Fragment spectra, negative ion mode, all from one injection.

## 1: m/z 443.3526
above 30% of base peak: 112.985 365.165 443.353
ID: Composition C29H47O3-; not identified further. This scan alone may not settle the call. Much of the strong signal is not assigned to this ion. The spectrum may be mixed. Retention time: 10.4 min.

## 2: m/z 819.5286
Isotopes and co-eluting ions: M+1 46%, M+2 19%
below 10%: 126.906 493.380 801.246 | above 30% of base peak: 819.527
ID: Tentative composition C43H79O12S-. This scan alone may not settle the call. Retention time: 10.1 min.

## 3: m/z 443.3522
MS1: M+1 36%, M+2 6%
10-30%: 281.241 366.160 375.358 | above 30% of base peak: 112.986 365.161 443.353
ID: Composition C29H47O3-; not identified further. This scan alone may not settle the call. Much of the strong signal is not assigned to this ion. Retention time: 10.4 min.

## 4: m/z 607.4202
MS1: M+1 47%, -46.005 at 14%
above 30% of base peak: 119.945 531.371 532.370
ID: Tentative composition C35H59O8-. This scan alone may not settle the call. Much of the strong signal is not assigned to this ion. Retention time: 10.4 min.

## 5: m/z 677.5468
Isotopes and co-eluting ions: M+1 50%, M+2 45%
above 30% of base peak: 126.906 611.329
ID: Likely inorganic or metal-containing ion. Retention time: 10.5 min.

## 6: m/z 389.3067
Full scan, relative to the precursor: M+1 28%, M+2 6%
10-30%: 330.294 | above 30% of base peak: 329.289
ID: Composition C25H41O3-; not identified further. This scan alone may not settle the call. Much of the strong signal is not assigned to this ion. Retention time: 10.2 min.

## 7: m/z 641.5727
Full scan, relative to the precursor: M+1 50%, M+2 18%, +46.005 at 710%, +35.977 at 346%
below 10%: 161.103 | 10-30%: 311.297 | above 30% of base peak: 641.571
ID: Tentative composition C39H77O6-. Retention time: 10.4 min.

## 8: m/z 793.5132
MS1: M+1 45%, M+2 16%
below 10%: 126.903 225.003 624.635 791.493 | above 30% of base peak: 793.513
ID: Tentative composition C41H77O12S-. This scan alone may not settle the call. Retention time: 10.0 min.

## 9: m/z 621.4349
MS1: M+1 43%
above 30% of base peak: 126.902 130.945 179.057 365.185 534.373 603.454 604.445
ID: Tentative composition C36H61O8-. This scan alone may not settle the call. Much of the strong signal is not assigned to this ion. Retention time: 10.4 min.

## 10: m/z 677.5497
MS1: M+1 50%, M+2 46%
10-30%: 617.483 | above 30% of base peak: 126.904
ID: Likely inorganic or metal-containing ion. This scan alone may not settle the call. Retention time: 10.3 min.

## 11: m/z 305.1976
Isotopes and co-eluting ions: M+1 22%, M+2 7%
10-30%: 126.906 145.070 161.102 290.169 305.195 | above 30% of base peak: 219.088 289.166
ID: Tentative formulas, best first: C15H29O6- (score 0.73, explains 54%). The first would be C15H30O6 as [M-H]-. Under C15H29O6-: assigned ions: 289.166 C14H25O6-, 219.088 C9H15O6-. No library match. Retention time: 10.5 min.

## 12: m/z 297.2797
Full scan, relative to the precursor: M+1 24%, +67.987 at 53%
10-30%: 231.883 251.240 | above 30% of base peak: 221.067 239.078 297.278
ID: Composition C19H37O2-; not identified further. Much of the strong signal is not assigned to this ion. Retention time: 10.4 min.

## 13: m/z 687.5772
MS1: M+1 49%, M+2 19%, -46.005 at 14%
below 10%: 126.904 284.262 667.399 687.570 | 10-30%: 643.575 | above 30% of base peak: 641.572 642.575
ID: Likely inorganic or metal-containing ion. Retention time: 10.4 min.

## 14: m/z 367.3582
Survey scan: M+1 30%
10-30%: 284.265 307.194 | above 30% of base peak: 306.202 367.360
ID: Ion C24H47O2-, likely [M-H]- of C24H48O2; structure open. Retention time: 10.0 min.

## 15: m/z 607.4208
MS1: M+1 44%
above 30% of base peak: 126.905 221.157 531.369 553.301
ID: Tentative composition C35H59O8-. This scan alone may not settle the call. Much of the strong signal is not assigned to this ion. Retention time: 10.4 min.

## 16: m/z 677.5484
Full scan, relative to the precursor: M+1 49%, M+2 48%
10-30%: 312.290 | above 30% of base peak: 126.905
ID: Likely inorganic or metal-containing ion. This scan alone may not settle the call. Retention time: 10.5 min.

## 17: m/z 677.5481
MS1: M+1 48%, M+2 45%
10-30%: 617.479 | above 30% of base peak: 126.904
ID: Likely inorganic or metal-containing ion. This scan alone may not settle the call. Retention time: 10.2 min.

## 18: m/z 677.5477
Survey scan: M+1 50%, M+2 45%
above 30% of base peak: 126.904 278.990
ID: Tentative composition C39H78ClO6-. This ion alone may not settle the call. Much of the strong signal is not assigned to this ion. Retention time: 10.2 min.

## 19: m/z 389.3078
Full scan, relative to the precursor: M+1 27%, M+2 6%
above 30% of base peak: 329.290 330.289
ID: Tentative composition C25H41O3-. This scan alone may not settle the call. Much of the strong signal is not assigned to this ion. Retention time: 10.2 min.

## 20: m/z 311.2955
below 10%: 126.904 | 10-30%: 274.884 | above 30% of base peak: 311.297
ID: Composition C20H39O2-; not identified further. This scan alone may not settle the call. Retention time: 10.3 min.

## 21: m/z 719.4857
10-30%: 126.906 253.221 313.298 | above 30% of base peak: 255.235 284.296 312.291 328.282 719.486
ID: Composition C38H72O10P-; not identified further. This scan alone may not settle the call. Much of the strong signal is not assigned to this ion. The spectrum may be mixed. Retention time: 10.1 min.

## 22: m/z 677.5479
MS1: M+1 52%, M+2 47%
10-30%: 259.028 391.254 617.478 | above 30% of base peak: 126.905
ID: Likely inorganic or metal-containing ion. This scan alone may not settle the call. Retention time: 10.1 min.

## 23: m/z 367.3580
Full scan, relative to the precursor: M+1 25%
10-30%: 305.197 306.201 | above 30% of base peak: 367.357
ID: Composition C24H47O2-; not identified further. Retention time: 10.1 min.

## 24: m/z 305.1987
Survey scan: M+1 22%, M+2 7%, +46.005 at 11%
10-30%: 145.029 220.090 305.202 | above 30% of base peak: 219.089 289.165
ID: Tentative composition C15H29O6-. This scan alone may not settle the call. Retention time: 10.1 min.

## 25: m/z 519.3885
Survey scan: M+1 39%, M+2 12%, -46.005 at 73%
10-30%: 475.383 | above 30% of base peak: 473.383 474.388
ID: Composition C28H55O8-; not identified further. This scan alone may not settle the call. Retention time: 10.5 min.
Peak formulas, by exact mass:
473.383 C27H53O6- (loss of CH2O2)

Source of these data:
Species: Asparagopsis taxiformis
Mass spectrometer: Bruker timsTOF
Sample metadata: material: gametophyte thalli; sampling year: 2021; time: Summer; month: 8; temp: 29; chromatography: Reversed phase; Phenomenex Kinetex C18 (50 x 2.1mm,1.7um)
Dataset: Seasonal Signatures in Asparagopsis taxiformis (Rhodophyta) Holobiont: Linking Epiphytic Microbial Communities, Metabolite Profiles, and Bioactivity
